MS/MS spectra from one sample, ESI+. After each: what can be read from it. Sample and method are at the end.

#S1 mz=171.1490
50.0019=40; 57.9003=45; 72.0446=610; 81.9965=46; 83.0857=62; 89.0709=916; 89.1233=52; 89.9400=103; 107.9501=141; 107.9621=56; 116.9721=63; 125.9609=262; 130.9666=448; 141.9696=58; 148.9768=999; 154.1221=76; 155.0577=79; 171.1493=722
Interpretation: Ion formula probably C9H19N2O+. Retention 1.1 min.

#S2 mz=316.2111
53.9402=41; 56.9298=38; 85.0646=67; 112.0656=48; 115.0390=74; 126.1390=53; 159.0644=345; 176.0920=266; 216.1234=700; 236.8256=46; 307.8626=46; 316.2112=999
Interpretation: [M+H]+ of C16H29NO5; best candidate, uncertain: COC(=O)CCC(=O)OCCN1C(C)(C)CC(O)CC1(C)C. Confidence 0.63. Retention 1.2 min.
Possible structures for C16H29NO5 [M+H]+ (probability): 0.63 COC(=O)CCC(=O)OCCN1C(C)(C)CC(O)CC1(C)C | 0.06 C=C(CC(=O)OC)OOCCN1C(C)(C)CC(O)CC1(C)C | 0.03 COC(=O)CCC(=O)OCCN1C(C)(C)CCC(O)C1(C)C | 0.28 other
Assigned peaks: 85.0646 C5H9O+ | 115.0390 C5H7O3+ | 159.0644 C7H11O4+ | 176.0920 C7H14NO4+ | 216.1234 C10H18NO4+ | 316.2112 C16H30NO5+ precursor

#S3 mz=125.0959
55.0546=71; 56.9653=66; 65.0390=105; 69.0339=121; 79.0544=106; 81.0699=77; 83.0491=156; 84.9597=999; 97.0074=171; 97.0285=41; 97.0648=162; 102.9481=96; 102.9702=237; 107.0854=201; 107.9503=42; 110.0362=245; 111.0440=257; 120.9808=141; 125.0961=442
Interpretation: Ion formula probably C8H13O+. Much of the strong signal is not assigned to this ion. Retention 0.8 min.

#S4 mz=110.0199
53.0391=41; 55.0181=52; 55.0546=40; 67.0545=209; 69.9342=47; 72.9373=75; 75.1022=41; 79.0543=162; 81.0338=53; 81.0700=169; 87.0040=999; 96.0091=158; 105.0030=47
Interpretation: Small ions: 55.0181 C3H3O+. No formula scored well. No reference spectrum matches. Retention 1.0 min.

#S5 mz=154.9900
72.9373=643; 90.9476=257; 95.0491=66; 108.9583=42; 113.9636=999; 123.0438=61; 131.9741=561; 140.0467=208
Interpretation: Likely inorganic or metal-containing ion. Confidence 0.80. Retention 1.2 min.

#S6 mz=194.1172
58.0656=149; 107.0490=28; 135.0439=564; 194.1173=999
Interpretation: C11H16NO2+; most likely C11H16NO2 as [M]+. No structure assigned. Confidence 0.88. Retention 1.1 min.
Possible structures for C11H16NO2 [M]+ (probability): 0.54 (4-carboxyphenyl)methyl-trimethylazanium, C[N+](C)(C)Cc1ccc(C(=O)O)cc1 | 0.06 (3-carboxyphenyl)methyl-trimethylazanium, C[N+](C)(C)Cc1cccc(C(=O)O)c1 | 0.40 other
Assigned peaks: 58.0656 C3H8N+ | 107.0490 C7H7O+ | 135.0439 C8H7O2+ | 194.1173 C11H16NO2+ precursor

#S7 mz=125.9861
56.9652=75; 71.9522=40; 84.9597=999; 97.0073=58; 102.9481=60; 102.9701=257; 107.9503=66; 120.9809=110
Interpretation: Reads as calcium adduct ion (CaC3H4NO2+). Confidence 0.65. Retention 1.2 min.

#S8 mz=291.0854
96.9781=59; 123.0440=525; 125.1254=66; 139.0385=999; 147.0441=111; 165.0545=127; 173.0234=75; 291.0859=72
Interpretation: [M+H]+ of C15H14O6, probably epicatechin, Oc1cc(O)c2c(c1)OC(c1ccc(O)c(O)c1)C(O)C2. Confidence 0.82. Retention 1.3 min.
Possible structures for C15H14O6 [M+H]+ (probability): 0.82 epicatechin, Oc1cc(O)c2c(c1)OC(c1ccc(O)c(O)c1)C(O)C2 | 0.18 other
Assigned peaks: 123.0440 C7H7O2+ | 139.0385 C7H7O3+ | 147.0441 C9H7O2+ | 165.0545 C9H9O3+ | 291.0859 C15H15O6+ precursor

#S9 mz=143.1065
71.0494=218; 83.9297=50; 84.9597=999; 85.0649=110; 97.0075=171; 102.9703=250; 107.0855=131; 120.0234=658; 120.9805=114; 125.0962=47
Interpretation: Ion formula C8H15O2+; adduct and structure open. Much of the strong signal is not assigned to this ion. Retention 0.8 min.

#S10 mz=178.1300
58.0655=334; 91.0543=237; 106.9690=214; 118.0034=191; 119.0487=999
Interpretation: Small ions: 58.0655 C3H8N+. No formula scored well. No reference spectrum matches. Retention 1.0 min.

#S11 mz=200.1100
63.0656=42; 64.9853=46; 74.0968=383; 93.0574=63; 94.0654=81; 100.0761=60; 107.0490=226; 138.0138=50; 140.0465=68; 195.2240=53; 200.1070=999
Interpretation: Candidate ion formulas, none certain: C10H18NOS+ (62% of fragment height). If C10H18NOS+: fragment formulas: 107.0490 C7H7O+, 100.0761 C5H10NO+, 94.0654 C6H8N+, 74.0968 C4H12N+. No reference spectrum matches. Retention 1.0 min.

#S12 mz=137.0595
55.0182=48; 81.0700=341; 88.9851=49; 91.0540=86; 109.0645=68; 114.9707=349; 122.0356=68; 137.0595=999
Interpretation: Ion formula C8H9O2+; adduct and structure open. Confidence 1.00. Retention 1.0 min.
Assigned peaks: 55.0182 C3H3O+ | 81.0700 C6H9+ | 91.0540 C7H7+ | 109.0645 C7H9O+ | 122.0356 C7H6O2+• | 137.0595 C8H9O2+ precursor

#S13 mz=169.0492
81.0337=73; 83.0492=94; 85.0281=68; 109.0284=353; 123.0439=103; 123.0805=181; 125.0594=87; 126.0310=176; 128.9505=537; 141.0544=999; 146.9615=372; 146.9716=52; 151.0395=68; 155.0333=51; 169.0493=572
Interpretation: C8H9O4+; most likely C8H8O4 as [M+H]+. No structure assigned. Confidence 0.86. Retention 1.4 min.
Possible structures for C8H8O4 [M+H]+ (probability): 0.13 2,6-Dimethoxyquinone, COC1=CC(=O)C=C(OC)C1=O | 0.09 (2-hydroxy-4-methoxyphenyl) formate, COc1ccc(OC=O)c(O)c1 | 0.78 other
Assigned peaks: 81.0337 C5H5O+ | 83.0492 C5H7O+ | 85.0281 C4H5O2+ | 109.0284 C6H5O2+ | 123.0439 C7H7O2+ | 125.0594 C7H9O2+ | 126.0310 C6H6O3+• | 141.0544 C7H9O3+ | 151.0395 C8H7O3+ | 155.0333 C7H7O4+ | 169.0493 C8H9O4+ precursor

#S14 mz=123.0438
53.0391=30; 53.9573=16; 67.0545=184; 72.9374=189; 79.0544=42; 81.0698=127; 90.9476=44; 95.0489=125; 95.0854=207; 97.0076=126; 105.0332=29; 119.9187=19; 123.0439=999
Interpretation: C7H7O2+; most likely C7H6O2 as [M+H]+. No structure assigned. Retention 1.4 min.

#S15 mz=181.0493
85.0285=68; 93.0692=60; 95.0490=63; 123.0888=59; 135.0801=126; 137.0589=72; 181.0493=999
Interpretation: C9H9O4+; most likely C9H8O4 as [M+H]+. No structure assigned. Confidence 0.96. Retention 1.1 min.
Possible structures for C9H8O4 [M+H]+ (probability): 0.29 4-acetoxybenzoic acid, CC(=O)Oc1ccc(C(=O)O)cc1 | 0.05 7-methoxy-4H-1,3-benzodioxin-2-one, COc1ccc2c(c1)OC(=O)OC2 | 0.04 5-hydroxy-7-methoxyphthalide, COc1cc(O)cc2c1C(=O)OC2 | 0.62 other
Assigned peaks: 85.0285 C4H5O2+ | 93.0692 C7H9+ | 95.0490 C6H7O+ | 137.0589 C8H9O2+ | 181.0493 C9H9O4+ precursor

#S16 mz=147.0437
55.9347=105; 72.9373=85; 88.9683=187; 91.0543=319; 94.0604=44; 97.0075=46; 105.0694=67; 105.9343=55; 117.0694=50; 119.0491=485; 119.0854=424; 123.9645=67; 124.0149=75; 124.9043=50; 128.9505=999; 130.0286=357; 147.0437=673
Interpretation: Ion formula C9H7O2+; adduct and structure open. Retention 1.5 min.

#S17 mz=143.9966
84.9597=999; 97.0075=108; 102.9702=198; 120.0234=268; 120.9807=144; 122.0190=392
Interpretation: Likely inorganic or metal-containing ion. This scan alone may not settle the call. Confidence 0.78. Retention 1.1 min.

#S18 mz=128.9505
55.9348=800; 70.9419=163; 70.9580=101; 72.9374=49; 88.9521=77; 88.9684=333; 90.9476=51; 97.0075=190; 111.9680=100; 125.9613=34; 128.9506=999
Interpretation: Likely inorganic or metal-containing ion. Confidence 0.80. Retention 1.2 min.

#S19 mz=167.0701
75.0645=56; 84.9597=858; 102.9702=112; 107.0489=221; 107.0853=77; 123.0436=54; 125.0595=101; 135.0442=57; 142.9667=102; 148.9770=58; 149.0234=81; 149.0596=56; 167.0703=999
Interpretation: Ion formula C9H11O3+; adduct and structure open. Retention 0.9 min.

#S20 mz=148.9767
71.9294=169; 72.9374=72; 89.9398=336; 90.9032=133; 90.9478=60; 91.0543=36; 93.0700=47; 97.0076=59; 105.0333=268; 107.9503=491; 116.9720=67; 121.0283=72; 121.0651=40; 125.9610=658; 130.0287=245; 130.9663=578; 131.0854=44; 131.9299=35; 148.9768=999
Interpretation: Likely inorganic or metal-containing ion. Confidence 0.80. Retention 1.4 min.

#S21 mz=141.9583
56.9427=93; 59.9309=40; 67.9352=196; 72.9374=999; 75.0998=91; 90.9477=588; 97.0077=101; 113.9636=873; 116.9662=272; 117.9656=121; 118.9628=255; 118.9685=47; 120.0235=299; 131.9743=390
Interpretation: Likely inorganic or metal-containing ion. Confidence 0.80. Retention 1.4 min.

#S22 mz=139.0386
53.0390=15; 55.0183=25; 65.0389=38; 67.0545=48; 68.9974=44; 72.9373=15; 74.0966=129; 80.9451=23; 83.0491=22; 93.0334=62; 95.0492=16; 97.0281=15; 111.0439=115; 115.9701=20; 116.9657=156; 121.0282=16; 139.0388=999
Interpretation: Ion formula C7H7O3+; adduct and structure open. Confidence 0.98. Retention 1.5 min.
Possible structures for C7H6O3 [M+H]+ (probability): 0.18 3,6-dihydroxycyclohepta-2,4,6-trien-1-one, O=c1cc(O)ccc(O)c1 | 0.05 O=c1ccc(O)ccc1O (in silico) | 0.77 other
Assigned peaks: 53.0390 C4H5+ | 55.0183 C3H3O+ | 65.0389 C5H5+ | 67.0545 C5H7+ | 68.9974 C3HO2+ | 83.0491 C5H7O+ | 93.0334 C6H5O+ | 95.0492 C6H7O+ | 97.0281 C5H5O2+ | 111.0439 C6H7O2+ | 121.0282 C7H5O2+ | 139.0388 C7H7O3+ precursor

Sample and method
Source: Homo sapiens
MS platform: Q Exactive
Sample metadata: time: visit 2; treatment: sleep restriction/sleep loss; extract: ethanol-water (9:1); material: stool; method: C18 reverse phase, positive mode, Q Exactive
Study: ONR Primary - Stool
Repository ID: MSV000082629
